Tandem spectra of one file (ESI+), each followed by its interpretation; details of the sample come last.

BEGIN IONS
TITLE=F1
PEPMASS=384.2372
133.0860 100
89.0598 98 C4H9O2+
177.1131 59
155.0988 27
102.0681 25
221.1409 18 C13H19NO2+•
124.0803 18
146.0943 17
80.0552 17
199.1255 13
87.0437 8 C4H7O2+
111.0732 7
107.0707 5 C4H11O3+
134.0883 5
END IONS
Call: C20H34NO6+; most likely C20H33NO6 as [M+H]+. No structure assigned. A better scan would help confirm this. RT 3.2 min.

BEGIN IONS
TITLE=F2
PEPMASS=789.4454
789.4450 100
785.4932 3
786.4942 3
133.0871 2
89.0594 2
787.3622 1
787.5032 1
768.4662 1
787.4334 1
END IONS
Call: Best ion formula, uncertain: C34H70NaO18+. This ion alone may not settle the call. RT 3.2 min.

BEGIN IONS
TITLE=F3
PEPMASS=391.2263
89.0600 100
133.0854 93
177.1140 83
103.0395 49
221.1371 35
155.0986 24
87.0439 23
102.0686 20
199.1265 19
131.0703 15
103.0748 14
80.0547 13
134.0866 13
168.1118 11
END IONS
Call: Likely magnesium adduct ion: MgC14H36N2O7Na+. RT 3.2 min.

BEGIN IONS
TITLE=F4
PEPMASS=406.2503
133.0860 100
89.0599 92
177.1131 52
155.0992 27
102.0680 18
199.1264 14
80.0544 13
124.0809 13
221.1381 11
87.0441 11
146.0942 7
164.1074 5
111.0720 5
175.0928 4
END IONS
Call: Small ions: 164.1074 C10H14NO+, 89.0599 C4H9O2+, 87.0441 C4H7O2+. Possible markers: 89.0599 (polyethylene glycol unit). No formula scored well. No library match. RT 3.2 min.

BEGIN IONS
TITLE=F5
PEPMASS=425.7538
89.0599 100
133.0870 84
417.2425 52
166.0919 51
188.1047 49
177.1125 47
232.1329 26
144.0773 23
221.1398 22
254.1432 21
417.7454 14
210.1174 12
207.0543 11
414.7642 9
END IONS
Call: Small ions: 89.0599 C4H9O2+. Possible markers: 89.0599 (polyethylene glycol unit). No formula scored well. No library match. RT 3.2 min.

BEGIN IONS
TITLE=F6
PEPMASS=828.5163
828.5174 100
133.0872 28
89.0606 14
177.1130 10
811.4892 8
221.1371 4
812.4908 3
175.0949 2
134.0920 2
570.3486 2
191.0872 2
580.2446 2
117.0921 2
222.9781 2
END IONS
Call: Best ion formula, uncertain: C36H78NO19+. A better scan would help confirm this. RT 3.2 min.

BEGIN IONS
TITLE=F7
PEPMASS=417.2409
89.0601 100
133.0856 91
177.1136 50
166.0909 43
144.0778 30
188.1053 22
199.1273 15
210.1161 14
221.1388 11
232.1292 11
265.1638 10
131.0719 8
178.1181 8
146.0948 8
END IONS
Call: Small ions: 89.0601 C4H9O2+. Possible markers: 89.0601 (polyethylene glycol unit). No formula scored well. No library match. RT 3.2 min.

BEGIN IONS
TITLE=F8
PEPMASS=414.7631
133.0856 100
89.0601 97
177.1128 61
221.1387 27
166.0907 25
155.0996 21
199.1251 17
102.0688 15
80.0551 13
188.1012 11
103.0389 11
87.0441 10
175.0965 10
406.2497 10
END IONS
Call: Small ions: 103.0389 C4H7O3+, 89.0601 C4H9O2+, 87.0441 C4H7O2+. Possible markers: 89.0601 (polyethylene glycol unit). No formula scored well. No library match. RT 3.2 min.

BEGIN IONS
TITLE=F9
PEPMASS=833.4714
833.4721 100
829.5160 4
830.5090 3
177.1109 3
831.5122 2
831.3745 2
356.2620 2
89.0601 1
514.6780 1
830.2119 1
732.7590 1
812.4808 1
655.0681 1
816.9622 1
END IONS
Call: Best ion formula, uncertain: C36H74NaO19+. This ion alone may not settle the call. RT 3.2 min.

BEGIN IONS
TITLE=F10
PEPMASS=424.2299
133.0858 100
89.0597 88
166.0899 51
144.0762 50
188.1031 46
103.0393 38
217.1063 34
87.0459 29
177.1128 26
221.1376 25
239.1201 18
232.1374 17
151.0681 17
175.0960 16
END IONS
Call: Likely magnesium adduct ion: MgC16H37N4O5Cl+. RT 3.2 min.

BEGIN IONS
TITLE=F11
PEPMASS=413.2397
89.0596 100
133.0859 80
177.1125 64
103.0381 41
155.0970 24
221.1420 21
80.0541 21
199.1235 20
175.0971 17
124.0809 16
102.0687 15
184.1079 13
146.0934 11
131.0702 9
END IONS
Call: Likely magnesium adduct ion: MgC15H39N3O6S+. RT 3.2 min.

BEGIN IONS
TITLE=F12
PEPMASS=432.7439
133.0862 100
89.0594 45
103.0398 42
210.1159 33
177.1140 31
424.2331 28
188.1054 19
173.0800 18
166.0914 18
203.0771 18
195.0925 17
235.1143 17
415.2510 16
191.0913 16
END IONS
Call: Small ions: 89.0594 C4H9O2+. Possible markers: 89.0594 (polyethylene glycol unit). No formula scored well. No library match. RT 3.2 min.

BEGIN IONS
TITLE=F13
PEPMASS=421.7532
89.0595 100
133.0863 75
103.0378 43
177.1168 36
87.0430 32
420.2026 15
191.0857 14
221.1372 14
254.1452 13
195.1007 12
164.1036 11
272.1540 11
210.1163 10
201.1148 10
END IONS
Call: Small ions: 103.0378 C4H7O3+, 89.0595 C4H9O2+, 87.0430 C4H7O2+. Possible markers: 89.0595 (polyethylene glycol unit). No formula scored well. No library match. RT 3.2 min.

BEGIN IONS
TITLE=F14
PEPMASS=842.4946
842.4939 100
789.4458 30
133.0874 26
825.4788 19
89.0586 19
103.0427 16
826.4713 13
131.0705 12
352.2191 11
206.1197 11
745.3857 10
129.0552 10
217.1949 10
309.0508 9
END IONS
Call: Best ion formula, uncertain: C36H76NO20+. This ion alone may not settle the call. RT 3.2 min.

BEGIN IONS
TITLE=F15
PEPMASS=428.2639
133.0862 100
89.0597 99 C4H9O2+
177.1127 54
155.1002 28
102.0683 20
124.0818 17
221.1393 14 C10H21O5+
199.1262 11
146.0950 11
87.0440 9 C4H7O2+
80.0547 9
265.1631 7 C12H25O6+
178.1149 5
243.1531 5
END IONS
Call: Best ion formula, uncertain: C22H38NO7+. This spectrum alone may not be enough to confirm it. RT 3.2 min.

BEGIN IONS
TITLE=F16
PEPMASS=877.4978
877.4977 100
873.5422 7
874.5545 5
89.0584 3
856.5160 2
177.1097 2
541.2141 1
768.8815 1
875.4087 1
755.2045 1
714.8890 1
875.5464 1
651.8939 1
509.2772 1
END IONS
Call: Best ion formula, uncertain: C38H78NaO20+. This ion alone may not settle the call. RT 3.3 min.

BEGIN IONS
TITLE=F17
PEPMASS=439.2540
89.0599 100 C4H9O2+
133.0867 91
177.1112 54
166.0911 45
188.1048 40
144.0786 34
210.1168 23
221.1389 21 C10H21O5+
199.1270 16
155.0996 13
232.1319 12
87.0446 10 C4H7O2+
243.1534 10
428.2688 9
END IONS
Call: Best ion formula, uncertain: C20H39O10+. This ion alone may not settle the call. RT 3.3 min.

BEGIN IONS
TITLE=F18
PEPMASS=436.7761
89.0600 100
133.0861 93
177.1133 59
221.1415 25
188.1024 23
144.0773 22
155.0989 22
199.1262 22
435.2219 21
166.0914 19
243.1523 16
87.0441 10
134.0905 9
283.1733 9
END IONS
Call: Small ions: 89.0600 C4H9O2+, 87.0441 C4H7O2+. Possible markers: 89.0600 (polyethylene glycol unit). No formula scored well. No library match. RT 3.3 min.

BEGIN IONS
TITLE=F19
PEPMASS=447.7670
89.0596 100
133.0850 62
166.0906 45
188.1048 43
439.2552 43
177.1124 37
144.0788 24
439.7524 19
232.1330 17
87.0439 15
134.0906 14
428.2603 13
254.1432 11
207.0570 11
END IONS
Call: Small ions: 89.0596 C4H9O2+, 87.0439 C4H7O2+. Possible markers: 89.0596 (polyethylene glycol unit). No formula scored well. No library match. RT 3.3 min.

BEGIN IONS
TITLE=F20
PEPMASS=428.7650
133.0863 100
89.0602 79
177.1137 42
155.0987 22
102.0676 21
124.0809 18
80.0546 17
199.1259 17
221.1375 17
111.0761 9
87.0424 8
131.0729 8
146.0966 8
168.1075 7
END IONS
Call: Small ions: 146.0966 C10H12N+, 89.0602 C4H9O2+. Possible markers: 89.0602 (polyethylene glycol unit). No formula scored well. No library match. RT 3.3 min.

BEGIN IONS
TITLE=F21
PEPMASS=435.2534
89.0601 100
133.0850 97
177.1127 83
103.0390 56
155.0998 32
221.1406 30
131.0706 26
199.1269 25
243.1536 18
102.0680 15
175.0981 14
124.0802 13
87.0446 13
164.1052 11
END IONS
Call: Small ions: 131.0706 C6H11O3+, 103.0390 C4H7O3+, 89.0601 C4H9O2+, 87.0446 C4H7O2+. Possible markers: 89.0601 (polyethylene glycol unit). No formula scored well. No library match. RT 3.3 min.

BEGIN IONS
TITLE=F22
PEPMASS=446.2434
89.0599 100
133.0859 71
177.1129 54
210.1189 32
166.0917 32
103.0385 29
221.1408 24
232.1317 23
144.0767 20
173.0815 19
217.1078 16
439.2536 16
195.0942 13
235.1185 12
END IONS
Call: Likely magnesium adduct ion: MgC14H38N4O10+. RT 3.3 min.

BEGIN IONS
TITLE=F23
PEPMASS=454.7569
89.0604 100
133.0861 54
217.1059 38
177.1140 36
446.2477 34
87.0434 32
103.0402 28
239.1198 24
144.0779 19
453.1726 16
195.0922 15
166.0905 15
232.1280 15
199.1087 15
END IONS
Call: Small ions: 89.0604 C4H9O2+, 87.0434 C4H7O2+. Possible markers: 89.0604 (polyethylene glycol unit). No formula scored well. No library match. RT 3.3 min.

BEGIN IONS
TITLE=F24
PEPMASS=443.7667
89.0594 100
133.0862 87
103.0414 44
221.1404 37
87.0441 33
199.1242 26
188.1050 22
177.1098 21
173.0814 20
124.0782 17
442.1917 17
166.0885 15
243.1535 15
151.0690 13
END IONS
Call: Small ions: 89.0594 C4H9O2+, 87.0441 C4H7O2+. Possible markers: 89.0594 (polyethylene glycol unit). No formula scored well. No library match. RT 3.3 min.

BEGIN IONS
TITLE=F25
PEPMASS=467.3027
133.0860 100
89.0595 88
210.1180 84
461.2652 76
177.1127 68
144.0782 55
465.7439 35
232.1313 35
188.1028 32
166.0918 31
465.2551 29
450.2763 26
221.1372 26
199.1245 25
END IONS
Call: Best ion formula, uncertain: C26H43O7+. A better scan would help confirm this. RT 3.3 min.

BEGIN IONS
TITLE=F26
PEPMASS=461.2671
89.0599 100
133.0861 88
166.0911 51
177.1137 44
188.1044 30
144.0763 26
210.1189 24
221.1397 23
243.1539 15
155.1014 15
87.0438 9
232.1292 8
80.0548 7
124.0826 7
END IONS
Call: Small ions: 89.0599 C4H9O2+, 87.0438 C4H7O2+. Possible markers: 89.0599 (polyethylene glycol unit). No formula scored well. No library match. RT 3.3 min.

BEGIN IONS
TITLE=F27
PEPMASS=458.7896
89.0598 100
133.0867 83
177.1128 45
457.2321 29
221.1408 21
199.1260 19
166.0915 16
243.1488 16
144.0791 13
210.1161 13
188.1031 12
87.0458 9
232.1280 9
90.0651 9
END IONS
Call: Small ions: 89.0598 C4H9O2+. Possible markers: 89.0598 (polyethylene glycol unit). No formula scored well. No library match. RT 3.3 min.

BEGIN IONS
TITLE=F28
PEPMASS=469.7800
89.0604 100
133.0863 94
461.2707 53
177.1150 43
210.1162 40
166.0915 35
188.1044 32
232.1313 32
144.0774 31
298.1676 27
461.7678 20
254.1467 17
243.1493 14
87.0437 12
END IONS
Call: Small ions: 89.0604 C4H9O2+, 87.0437 C4H7O2+. Possible markers: 89.0604 (polyethylene glycol unit). No formula scored well. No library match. RT 3.3 min.

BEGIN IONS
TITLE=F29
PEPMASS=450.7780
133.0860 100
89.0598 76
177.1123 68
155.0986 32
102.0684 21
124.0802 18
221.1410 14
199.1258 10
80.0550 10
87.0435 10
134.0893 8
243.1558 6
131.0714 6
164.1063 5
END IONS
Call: Small ions: 89.0598 C4H9O2+, 87.0435 C4H7O2+. Possible markers: 89.0598 (polyethylene glycol unit). No formula scored well. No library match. RT 3.3 min.

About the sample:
Organism: Homo sapiens
MS platform: maXis
Study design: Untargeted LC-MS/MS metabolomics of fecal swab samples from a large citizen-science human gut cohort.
Material: feces
Extract: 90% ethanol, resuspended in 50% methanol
Clinical group: healthy
Dataset: AmericanGut3K dataset
